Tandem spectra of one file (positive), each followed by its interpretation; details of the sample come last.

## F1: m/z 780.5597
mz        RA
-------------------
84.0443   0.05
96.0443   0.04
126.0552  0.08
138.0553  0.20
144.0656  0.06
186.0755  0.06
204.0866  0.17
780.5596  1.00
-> Low-mass fragments fit 144.0656 C6H10NO3+, 84.0443 C4H6NO+. Often a marker: 84.0443 (glutamate or glutamine fragment); isomers are possible. RT 1231 s.

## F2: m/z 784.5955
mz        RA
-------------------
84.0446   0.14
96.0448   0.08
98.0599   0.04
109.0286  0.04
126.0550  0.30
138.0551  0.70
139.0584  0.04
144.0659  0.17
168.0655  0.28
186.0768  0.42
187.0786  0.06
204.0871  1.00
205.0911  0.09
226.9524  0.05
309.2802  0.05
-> Low-mass fragments fit 144.0659 C6H10NO3+, 84.0446 C4H6NO+. RT 1210 s.

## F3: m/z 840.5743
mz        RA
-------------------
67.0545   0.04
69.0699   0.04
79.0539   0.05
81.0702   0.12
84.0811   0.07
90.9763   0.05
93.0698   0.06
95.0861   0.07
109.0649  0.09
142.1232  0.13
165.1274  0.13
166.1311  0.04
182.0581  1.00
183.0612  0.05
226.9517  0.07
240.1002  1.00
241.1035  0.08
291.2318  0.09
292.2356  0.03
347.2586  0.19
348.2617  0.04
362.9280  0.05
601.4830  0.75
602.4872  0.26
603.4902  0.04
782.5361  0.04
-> Tentatively the lipid PS 40:4 (C46H82NO10P, [M+H]+). The call may need more than this one scan. RT 1170 s.
Fragment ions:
  67.0545 C5H7+
  79.0539 C6H7+
  81.0702 C6H9+
  84.0811 C5H10N+
  93.0698 C7H9+
  95.0861 C7H11+
  109.0649 C7H9O+
  142.1232 C8H16NO+
  165.1274 C11H17O+
  182.0581 C5H13NO4P+
  240.1002 C8H19NO5P+
  291.2318 C19H31O2+
  347.2586 C22H35O3+
  601.4830 C38H65O5+
  782.5361 C43H77NO9P+ (C3H6O lost)

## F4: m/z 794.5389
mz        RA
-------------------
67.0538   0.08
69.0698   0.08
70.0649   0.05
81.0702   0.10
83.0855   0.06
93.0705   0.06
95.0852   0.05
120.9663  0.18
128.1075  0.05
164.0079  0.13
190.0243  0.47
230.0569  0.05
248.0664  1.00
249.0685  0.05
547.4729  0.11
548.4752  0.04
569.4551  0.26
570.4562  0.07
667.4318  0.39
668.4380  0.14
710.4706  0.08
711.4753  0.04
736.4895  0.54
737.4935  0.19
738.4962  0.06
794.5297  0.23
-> Low-mass fragments fit 95.0852 C7H11+, 93.0705 C7H9+, 83.0855 C6H11+, 81.0702 C6H9+, 70.0649 C4H8N+, 69.0698 C5H9+, 67.0538 C5H7+. RT 1118 s.

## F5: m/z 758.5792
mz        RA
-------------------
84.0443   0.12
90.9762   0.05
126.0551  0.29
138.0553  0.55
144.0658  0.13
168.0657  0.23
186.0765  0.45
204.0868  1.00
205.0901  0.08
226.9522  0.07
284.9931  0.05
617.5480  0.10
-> Low-mass fragments fit 144.0658 C6H10NO3+, 84.0443 C4H6NO+. RT 1228 s.

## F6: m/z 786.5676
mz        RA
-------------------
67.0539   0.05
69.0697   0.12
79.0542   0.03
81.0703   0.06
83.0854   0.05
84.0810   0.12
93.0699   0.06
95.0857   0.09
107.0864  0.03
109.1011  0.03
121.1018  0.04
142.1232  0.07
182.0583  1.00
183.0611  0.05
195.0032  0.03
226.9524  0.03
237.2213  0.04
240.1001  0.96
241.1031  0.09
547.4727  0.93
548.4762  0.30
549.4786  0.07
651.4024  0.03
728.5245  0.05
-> Ion formula probably C43H81NO9P+. RT 1259 s.
Possible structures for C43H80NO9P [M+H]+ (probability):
  CCCCCCC=CCCCCCCCC(=O)OCC(COP(=O)(O)OCCNC(=O)CCCCC)OC(=O)CCCCCCCC=CCCCCCC: 25%
  CCCCC=CCCCCCCCC(=O)OCC(COP(=O)(O)OCCNC(=O)CCCCC)OC(=O)CCCCCCCCCC=CCCCCCC: 3%
  other: 72%
Fragment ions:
  67.0539 C5H7+
  69.0697 C5H9+
  81.0703 C6H9+
  83.0854 C6H11+
  84.0810 C5H10N+
  93.0699 C7H9+
  95.0857 C7H11+
  142.1232 C8H16NO+
  182.0583 C5H13NO4P+
  237.2213 C16H29O+
  240.1001 C8H19NO5P+
  547.4727 C35H63O4+
  728.5245 C40H75NO8P+ (C3H6O lost)

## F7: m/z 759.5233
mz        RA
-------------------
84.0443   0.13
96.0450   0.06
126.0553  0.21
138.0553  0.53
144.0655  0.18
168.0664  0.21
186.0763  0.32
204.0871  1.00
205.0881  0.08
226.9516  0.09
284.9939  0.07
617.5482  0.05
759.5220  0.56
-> Low-mass fragments fit 168.0664 C8H10NO3+, 144.0655 C6H10NO3+, 96.0450 C5H6NO+, 84.0443 C4H6NO+. RT 1231 s.

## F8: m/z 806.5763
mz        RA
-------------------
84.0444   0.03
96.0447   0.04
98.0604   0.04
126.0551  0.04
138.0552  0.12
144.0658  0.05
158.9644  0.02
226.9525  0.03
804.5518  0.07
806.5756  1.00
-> Low-mass fragments fit 144.0658 C6H10NO3+, 84.0444 C4H6NO+. Often a marker: 84.0444 (glutamate or glutamine fragment); isomers are possible. RT 1212 s.

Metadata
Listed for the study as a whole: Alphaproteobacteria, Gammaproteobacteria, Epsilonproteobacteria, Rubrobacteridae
Instrument: maXis
Preparation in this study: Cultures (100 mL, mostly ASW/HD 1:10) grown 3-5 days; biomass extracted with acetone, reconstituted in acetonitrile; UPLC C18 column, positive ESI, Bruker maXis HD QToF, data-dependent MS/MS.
Study design: Sixty difficult-to-grow marine and terrestrial bacterial strains from four phyla were cultivated and their intracellular metabolomes profiled by LC-MS/MS. The aim was to compare metabolic potential across strains and phyla and pre-select promising producers of novel natural products. The design has one extract per strain and no treatment groups.
This injection: material: bacterial cells; method: C18 reversed phase, positive ESI, maXis QToF; extract: acetone extract of biomass
Dataset: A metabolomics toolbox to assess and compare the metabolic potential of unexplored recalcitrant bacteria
Tags: recalcitrant bacteria, marine bacteria, soil bacteria, novel bacteria species
